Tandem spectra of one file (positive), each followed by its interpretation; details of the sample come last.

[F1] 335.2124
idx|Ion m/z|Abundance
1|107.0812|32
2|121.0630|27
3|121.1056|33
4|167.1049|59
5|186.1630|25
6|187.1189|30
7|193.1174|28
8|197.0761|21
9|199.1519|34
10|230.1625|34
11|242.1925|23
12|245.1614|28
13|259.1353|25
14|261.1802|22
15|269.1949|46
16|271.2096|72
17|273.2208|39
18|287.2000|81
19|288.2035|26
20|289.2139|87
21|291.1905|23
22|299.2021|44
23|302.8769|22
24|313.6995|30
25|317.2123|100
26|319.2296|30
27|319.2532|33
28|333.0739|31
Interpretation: Ion formula probably C20H29O4+. The selected precursor is its M+2 isotope peak. Elutes at 317 s.

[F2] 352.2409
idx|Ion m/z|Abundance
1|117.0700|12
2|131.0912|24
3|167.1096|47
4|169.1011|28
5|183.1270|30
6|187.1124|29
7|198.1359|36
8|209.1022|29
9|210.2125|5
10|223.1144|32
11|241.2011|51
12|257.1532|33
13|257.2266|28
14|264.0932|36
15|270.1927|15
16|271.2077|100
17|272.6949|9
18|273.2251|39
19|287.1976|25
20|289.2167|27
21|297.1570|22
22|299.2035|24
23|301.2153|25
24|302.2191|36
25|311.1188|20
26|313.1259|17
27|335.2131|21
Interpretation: Ion formula probably C18H35NNaO4+. This ion alone may not settle the call. Elutes at 330 s.

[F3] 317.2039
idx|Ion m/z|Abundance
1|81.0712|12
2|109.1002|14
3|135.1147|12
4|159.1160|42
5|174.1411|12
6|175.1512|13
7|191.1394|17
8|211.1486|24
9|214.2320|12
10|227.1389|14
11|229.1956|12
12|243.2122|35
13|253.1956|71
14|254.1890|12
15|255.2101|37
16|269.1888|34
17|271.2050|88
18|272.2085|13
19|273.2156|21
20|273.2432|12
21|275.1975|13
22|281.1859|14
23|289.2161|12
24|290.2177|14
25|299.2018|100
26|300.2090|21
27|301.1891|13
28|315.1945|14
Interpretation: Precursor loses CO2 to 273.2156. Fragments with one fitting formula: 81.0712 C6H9+. Elutes at 335 s.

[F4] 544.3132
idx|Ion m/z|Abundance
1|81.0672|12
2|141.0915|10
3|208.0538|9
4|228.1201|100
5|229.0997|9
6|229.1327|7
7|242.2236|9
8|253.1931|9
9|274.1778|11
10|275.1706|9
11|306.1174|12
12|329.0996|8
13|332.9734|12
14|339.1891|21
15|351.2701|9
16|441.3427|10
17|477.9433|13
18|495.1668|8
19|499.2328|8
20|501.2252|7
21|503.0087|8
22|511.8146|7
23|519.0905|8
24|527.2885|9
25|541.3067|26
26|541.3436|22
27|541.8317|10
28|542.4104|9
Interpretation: Formula candidates: C27H46NO10+ 0.20. Elutes at 335 s.

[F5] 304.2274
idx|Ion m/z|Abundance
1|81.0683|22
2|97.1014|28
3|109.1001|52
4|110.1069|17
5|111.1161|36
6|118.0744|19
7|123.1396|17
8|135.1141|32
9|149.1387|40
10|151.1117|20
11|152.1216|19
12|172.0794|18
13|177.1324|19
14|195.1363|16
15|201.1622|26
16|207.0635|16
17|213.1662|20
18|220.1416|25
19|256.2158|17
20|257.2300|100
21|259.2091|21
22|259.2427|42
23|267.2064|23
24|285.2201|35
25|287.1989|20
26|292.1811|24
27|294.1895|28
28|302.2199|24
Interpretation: Ion formula probably C19H30NO2+. Some main peaks are unassigned, so the spectrum may be mixed. Elutes at 335 s.

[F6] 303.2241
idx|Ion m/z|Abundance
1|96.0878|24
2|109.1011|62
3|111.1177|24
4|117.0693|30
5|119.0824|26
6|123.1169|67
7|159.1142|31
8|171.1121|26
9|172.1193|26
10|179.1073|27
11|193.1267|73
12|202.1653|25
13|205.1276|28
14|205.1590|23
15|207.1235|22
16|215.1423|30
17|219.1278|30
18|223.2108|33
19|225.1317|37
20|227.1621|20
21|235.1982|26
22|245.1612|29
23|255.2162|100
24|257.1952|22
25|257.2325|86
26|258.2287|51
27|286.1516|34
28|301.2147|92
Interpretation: Formula candidates: C15H31N2O4+ 0.09. Fragments with one fitting formula: 111.1177 C8H15+. Elutes at 336 s.

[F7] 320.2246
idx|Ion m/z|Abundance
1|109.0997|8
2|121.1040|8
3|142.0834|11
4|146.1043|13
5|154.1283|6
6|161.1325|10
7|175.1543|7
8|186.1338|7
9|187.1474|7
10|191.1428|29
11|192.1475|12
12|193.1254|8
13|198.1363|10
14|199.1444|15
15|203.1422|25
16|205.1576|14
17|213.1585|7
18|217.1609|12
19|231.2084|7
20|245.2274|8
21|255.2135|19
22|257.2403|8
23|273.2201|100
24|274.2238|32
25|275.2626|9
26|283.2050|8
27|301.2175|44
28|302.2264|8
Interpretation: Ion formula probably C19H30NO3+. Elutes at 340 s.

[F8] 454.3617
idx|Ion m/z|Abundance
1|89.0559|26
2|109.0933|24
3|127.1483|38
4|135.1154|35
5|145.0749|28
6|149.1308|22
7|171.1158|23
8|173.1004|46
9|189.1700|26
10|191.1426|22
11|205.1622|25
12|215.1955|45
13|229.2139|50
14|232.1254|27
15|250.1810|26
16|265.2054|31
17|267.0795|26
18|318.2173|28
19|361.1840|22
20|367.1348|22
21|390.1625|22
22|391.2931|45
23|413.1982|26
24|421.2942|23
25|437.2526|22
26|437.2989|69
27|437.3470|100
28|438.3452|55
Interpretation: Fragments with one fitting formula: 127.1483 C9H19+. Elutes at 354 s.

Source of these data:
Species: Homo sapiens
Mass spectrometer: maXis
Preparation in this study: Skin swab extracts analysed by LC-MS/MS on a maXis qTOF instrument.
Sample: material: skin swab extract
Data set: skin swabs
